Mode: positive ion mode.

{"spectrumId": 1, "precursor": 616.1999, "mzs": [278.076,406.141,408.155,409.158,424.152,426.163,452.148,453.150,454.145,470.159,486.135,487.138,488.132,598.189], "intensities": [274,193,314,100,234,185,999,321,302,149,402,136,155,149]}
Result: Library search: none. Ranked ion formulas (unconfirmed): C30H34NO13+ (score 0.58, explains 100%); C37H30NO8+ (score 0.21, explains 100%). If right, neutral C30H33NO13, [M+H]+. Assuming C30H34NO13+: assigned ions: 598.189 C30H32NO12+, 488.132 C27H22NO8+, 470.159 C28H24NO6+, 452.148 C28H22NO5+, 424.152 C27H22NO4+. Losses from the precursor: H2O to 598.189, C6H10O5 to 454.145. Elutes at 6.3 min.

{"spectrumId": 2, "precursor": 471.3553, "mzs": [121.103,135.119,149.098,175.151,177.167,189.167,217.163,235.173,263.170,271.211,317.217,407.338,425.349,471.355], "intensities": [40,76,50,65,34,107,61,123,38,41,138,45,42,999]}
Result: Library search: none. Formula: undetermined. Losses from the precursor: CH2O2 to 425.349, CH2O2 + H2O to 407.338. Elutes at 6.7 min.

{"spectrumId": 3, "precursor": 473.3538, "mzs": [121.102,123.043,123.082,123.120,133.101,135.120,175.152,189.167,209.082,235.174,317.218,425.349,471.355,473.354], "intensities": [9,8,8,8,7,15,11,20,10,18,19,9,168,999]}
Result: Tentative composition C30H47O4+. What was isolated is the M+2 isotope of that ion. Elutes at 6.8 min.

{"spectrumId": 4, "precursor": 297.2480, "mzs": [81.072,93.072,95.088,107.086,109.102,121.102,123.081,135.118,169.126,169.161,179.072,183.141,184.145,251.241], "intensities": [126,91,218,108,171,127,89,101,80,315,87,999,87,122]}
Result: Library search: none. Formula: undetermined. Losses from the precursor: CH2O2 to 251.241. Elutes at 6.9 min.

{"spectrumId": 5, "precursor": 883.6141, "mzs": [89.062,97.066,123.082,139.075,165.092,177.119,197.083,209.080,255.123,265.107,271.122,281.142,751.536,883.613], "intensities": [7,8,7,7,7,10,10,10,7,8,8,7,9,999], "ann": ["","","","C8H11O2+","C10H13O2+","","","","C13H19O5+","C14H17O5+","","","","precursor"]}
Result: Tentative composition C54H84NaO8+. This ion alone may not settle the call. Estimated probability 0.55. Elutes at 7.0 min.

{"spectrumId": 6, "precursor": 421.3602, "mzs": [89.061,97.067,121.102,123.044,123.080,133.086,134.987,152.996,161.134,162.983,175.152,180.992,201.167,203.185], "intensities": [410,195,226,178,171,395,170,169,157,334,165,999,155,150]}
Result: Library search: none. Formula: undetermined. Low-mass fragments fit 121.102 C9H13+, 89.061 C4H9O2+. Elutes at 7.2 min.

{"spectrumId": 7, "precursor": 367.1793, "mzs": [97.066,121.066,123.044,123.083,123.117,137.059,137.096,179.072,179.107,195.106,209.082,235.132,237.115,365.201], "intensities": [393,379,831,404,299,999,360,650,450,297,797,377,955,400], "ann": ["","C8H9O+","C7H7O2+","","C9H15+","C8H9O2+","C9H13O+","C10H11O3+ loss of C9H16O4","C11H15O2+ loss of C8H12O5","","C11H13O4+ loss of C8H14O3","C14H19O3+ loss of C5H8O4","",""]}
Result: Tentative composition C19H27O7+. This scan alone may not settle the call. Estimated probability 0.78. Elutes at 7.4 min.
Ranked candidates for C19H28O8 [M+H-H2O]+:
Artesunate, CC1CCC2C(C)C(OC(=O)CCC(=O)O)OC3OC4(C)CCC1C32OO4, p=0.30
none of these, p=0.70

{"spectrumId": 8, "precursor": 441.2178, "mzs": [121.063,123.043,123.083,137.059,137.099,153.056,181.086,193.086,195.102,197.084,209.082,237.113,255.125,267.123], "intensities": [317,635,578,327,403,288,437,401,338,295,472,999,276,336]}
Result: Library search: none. Formula: undetermined. Elutes at 7.5 min.

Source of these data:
Sample origin: Homo sapiens
Acquired on: maXis
Sample: material: feces (swab extract); extract: 90% ethanol, resuspended in 50% methanol; method: C18 RP-UHPLC, positive ESI, Bruker maXis Impact HD
Data set: feeding study
